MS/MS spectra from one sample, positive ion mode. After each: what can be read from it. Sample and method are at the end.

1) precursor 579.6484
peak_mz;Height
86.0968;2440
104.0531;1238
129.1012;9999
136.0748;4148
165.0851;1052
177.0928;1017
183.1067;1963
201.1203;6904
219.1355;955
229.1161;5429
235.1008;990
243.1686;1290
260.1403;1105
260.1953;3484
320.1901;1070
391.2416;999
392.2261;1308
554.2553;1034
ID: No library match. Formula: undetermined. Small ions: 86.0968 C5H12N+. Eluted at 5.9 min.

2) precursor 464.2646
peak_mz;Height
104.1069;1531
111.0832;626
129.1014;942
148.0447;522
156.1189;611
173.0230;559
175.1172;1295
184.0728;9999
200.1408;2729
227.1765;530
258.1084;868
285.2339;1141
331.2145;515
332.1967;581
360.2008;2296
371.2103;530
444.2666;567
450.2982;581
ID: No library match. Formula: undetermined. Small ions: 104.1069 C5H14NO+. Eluted at 6.1 min.

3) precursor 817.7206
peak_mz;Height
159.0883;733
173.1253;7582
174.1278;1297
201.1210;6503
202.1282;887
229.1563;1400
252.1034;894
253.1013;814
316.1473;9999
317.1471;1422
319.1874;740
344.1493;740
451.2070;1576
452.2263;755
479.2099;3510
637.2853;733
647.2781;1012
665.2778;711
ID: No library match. Formula: undetermined. Eluted at 5.0 min.

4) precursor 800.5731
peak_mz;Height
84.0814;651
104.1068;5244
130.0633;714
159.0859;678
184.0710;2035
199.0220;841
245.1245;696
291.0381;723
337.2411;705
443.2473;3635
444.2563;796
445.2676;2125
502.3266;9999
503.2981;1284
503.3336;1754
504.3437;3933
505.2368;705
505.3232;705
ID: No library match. Formula: undetermined. Small ions: 104.1068 C5H14NO+, 84.0814 C5H10N+. Eluted at 6.9 min.

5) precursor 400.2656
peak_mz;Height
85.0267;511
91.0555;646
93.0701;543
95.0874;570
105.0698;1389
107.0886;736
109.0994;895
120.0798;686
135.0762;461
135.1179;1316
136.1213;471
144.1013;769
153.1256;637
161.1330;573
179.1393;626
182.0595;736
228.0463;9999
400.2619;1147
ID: Tentative composition C21H38NO6+. This scan alone may not settle the call. Some main peaks are unassigned, so the spectrum may be mixed. Eluted at 4.8 min.

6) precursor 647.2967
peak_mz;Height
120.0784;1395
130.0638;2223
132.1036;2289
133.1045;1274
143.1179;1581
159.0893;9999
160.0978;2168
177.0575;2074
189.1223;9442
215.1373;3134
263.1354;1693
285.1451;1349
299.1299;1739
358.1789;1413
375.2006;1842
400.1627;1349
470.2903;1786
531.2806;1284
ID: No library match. Ranked ion formulas (unconfirmed): C32H42F3N6O3S+ (score 0.21, explains 95%). Small ions: 143.1179 C7H15N2O+. Eluted at 5.0 min.

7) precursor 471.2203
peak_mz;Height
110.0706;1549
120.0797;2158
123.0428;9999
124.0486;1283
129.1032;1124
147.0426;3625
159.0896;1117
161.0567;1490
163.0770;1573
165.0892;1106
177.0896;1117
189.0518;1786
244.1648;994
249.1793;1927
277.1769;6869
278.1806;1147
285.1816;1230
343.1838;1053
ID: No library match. Formula: undetermined. Eluted at 4.9 min.

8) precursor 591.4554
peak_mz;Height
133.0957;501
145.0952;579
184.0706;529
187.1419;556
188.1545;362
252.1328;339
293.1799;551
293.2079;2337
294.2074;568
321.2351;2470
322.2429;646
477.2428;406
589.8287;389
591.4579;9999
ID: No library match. Formula: undetermined. Small ions: 145.0952 C6H13N2O2+, 133.0957 C5H13N2O2+. Eluted at 8.5 min.

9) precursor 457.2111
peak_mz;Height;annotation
60.8877;607;
219.0913;1041;C15H11N2+
246.1014;9999;C16H12N3+
247.0983;1159;
ID: [M+H]+ of C29H24N6; best candidate, uncertain: Sudan Black B, CC1(C)Nc2cccc3c(N=Nc4ccc(N=Nc5ccccc5)c5ccccc45)ccc(c23)N1. This scan alone may not settle the call. (p = 0.57). Eluted at 9.4 min.
Possible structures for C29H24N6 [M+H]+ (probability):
  Sudan Black B, CC1(C)Nc2cccc3c(N=Nc4ccc(N=Nc5ccccc5)c5ccccc45)ccc(c23)N1: 0.57
  CC1(C)Nc2cccc3ccc(N=Nc4ccc(N=Nc5ccccc5)c5ccccc45)c(c23)N1: 0.05
  something else: 0.38

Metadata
Organism or sample type: Mus musculus
Instrument: maXis
Study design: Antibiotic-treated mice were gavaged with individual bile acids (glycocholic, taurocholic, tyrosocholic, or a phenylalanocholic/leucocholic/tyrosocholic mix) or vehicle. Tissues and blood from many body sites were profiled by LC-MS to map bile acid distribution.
Preparation in this study: Frozen tissue extracted with methanol-water (7:3), sulfadimethoxine internal standard; reverse phase C18 LC, ESI positive, maXis Impact HD QTOF.
Material: caecum
Method: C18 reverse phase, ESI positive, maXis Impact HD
Extract: methanol-water (7:3)
Health: healthy
Treatment: gavage of phenylalanocholic, leucocholic and tyrosocholic acid mix
Background: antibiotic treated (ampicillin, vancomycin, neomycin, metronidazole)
Data set: Antibiotic Mice All Tissue
Keywords: Antibiotics, Bile Acids, Mice tissue
